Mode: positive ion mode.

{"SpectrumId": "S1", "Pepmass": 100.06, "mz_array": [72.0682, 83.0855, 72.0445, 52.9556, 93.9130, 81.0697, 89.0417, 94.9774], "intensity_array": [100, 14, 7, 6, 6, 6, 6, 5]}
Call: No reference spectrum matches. No confident formula. Eluted at 27.7 min.

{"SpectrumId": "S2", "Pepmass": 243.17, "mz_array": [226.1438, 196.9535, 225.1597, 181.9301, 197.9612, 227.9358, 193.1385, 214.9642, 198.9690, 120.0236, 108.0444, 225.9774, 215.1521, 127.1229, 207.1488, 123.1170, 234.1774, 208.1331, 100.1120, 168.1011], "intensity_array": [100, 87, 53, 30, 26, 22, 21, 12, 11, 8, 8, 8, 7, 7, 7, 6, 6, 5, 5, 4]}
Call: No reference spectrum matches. No confident formula. Fragments with one fitting formula: 127.1229 C7H15N2+, 123.1170 C9H15+. Eluted at 27.9 min.

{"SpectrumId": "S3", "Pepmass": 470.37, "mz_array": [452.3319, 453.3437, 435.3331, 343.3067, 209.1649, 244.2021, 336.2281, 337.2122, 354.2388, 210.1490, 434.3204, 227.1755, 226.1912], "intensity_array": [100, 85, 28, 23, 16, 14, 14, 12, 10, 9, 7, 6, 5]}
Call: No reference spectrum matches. No confident formula. Eluted at 28.0 min.

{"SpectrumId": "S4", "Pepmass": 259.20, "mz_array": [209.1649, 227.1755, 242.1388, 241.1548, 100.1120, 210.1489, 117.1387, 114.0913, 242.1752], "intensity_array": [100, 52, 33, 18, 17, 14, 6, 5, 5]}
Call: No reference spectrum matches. No confident formula. Fragments with one fitting formula: 117.1387 C6H17N2+, 100.1120 C6H14N+. Eluted at 28.3 min.

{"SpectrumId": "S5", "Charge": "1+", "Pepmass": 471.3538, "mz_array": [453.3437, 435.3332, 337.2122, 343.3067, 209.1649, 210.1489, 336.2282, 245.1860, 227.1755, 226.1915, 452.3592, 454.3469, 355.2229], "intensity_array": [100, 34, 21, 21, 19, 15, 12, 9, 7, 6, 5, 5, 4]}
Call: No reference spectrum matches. No confident formula. Eluted at 29.1 min.

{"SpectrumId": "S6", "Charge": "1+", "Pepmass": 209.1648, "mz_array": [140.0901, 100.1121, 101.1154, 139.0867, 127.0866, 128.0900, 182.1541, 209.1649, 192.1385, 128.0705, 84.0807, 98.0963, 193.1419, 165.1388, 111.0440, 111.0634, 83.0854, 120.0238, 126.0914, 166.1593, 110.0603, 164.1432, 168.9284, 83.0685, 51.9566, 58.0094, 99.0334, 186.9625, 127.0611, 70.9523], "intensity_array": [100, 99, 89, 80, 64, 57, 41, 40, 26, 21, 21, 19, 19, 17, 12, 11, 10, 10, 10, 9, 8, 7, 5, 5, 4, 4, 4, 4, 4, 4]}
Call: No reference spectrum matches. No confident formula. Fragments with one fitting formula: 166.1593 C11H20N+, 165.1388 C10H17N2+, 164.1432 C11H18N+, 100.1121 C6H14N+, 98.0963 C6H12N+, 84.0807 C5H10N+, 83.0854 C6H11+. Commonly read as 84.0807 (lysine or pipecolate immonium), though other structures fit. Eluted at 29.3 min.

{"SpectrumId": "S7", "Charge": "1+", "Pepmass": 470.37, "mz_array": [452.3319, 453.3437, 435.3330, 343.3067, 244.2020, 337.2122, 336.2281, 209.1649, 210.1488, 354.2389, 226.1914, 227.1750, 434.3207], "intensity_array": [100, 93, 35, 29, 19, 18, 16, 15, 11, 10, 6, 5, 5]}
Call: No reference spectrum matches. No confident formula. Eluted at 29.4 min.

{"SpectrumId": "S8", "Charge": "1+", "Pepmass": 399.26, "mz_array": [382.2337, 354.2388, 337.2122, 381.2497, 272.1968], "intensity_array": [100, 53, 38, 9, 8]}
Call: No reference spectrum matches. No confident formula. Eluted at 30.0 min.

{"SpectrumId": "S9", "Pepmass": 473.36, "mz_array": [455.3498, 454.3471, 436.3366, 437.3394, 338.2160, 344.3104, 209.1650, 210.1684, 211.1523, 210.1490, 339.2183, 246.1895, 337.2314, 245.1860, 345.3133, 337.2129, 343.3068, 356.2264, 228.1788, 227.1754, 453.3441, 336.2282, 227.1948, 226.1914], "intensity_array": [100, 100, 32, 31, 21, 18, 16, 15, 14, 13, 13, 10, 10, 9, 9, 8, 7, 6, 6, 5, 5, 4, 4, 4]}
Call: Best ion formula, uncertain: C24H47N4O5+. The selected precursor is its M+2 isotope peak. Eluted at 30.2 min.

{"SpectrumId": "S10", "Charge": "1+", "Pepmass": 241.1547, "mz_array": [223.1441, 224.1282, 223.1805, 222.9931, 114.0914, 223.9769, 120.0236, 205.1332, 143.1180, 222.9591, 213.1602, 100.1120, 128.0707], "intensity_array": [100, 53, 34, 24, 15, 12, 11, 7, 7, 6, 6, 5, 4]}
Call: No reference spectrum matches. No confident formula. Eluted at 30.2 min.

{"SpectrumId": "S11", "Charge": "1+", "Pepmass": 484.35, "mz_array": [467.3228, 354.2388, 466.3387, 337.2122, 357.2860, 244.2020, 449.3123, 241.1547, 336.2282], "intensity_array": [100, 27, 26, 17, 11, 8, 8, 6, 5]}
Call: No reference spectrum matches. No confident formula. Eluted at 30.4 min.

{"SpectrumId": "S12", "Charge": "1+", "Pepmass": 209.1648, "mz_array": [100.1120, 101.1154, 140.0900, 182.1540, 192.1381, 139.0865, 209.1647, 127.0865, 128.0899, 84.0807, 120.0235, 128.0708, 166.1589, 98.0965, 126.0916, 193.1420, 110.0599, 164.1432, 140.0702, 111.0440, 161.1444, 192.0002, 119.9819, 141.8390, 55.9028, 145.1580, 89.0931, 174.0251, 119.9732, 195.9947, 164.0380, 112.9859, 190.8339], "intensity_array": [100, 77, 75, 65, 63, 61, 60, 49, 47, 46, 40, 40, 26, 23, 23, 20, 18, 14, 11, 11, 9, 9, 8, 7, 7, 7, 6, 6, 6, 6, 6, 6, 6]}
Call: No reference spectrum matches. No confident formula. Fragments with one fitting formula: 166.1589 C11H20N+, 164.1432 C11H18N+, 145.1580 C9H21O+, 100.1120 C6H14N+, 98.0965 C6H12N+, 84.0807 C5H10N+. Commonly read as 84.0807 (lysine or pipecolate immonium), though other structures fit. Eluted at 30.4 min.

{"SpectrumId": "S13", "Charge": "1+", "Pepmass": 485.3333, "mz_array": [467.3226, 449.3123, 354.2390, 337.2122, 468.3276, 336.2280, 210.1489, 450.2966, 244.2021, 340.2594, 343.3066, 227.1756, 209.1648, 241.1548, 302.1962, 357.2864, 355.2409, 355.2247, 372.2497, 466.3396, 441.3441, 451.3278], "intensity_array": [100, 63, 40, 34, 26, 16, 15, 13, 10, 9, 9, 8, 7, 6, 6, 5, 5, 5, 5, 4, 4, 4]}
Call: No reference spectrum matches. No confident formula. Eluted at 30.6 min.

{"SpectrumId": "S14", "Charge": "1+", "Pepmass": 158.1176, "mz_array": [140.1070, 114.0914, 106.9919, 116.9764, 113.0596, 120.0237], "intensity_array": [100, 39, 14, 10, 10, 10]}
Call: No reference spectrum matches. No confident formula. Eluted at 31.4 min.

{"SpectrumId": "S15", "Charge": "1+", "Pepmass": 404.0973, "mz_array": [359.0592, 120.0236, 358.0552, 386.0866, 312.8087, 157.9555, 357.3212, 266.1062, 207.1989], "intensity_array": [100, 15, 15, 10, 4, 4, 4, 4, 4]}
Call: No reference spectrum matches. No confident formula. Eluted at 32.2 min.

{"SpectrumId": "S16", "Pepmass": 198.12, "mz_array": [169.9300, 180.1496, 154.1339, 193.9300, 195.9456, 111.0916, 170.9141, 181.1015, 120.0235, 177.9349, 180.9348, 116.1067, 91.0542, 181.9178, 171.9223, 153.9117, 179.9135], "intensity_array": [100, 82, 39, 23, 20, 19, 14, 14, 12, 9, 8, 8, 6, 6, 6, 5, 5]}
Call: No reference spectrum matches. No confident formula. Eluted at 32.3 min.

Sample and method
Source given for the study: environmental samples
Instrument: LTQ Orbitrap Velos Pro
Preparation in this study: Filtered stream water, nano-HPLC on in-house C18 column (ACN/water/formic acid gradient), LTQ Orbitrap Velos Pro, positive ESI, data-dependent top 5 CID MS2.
Material: stream water
Health: hydraulic fracturing impacted
Setting: Laurel stream
Microcosm type: biotic
Treatment: DBNPA biocide
Time: day 7
Title: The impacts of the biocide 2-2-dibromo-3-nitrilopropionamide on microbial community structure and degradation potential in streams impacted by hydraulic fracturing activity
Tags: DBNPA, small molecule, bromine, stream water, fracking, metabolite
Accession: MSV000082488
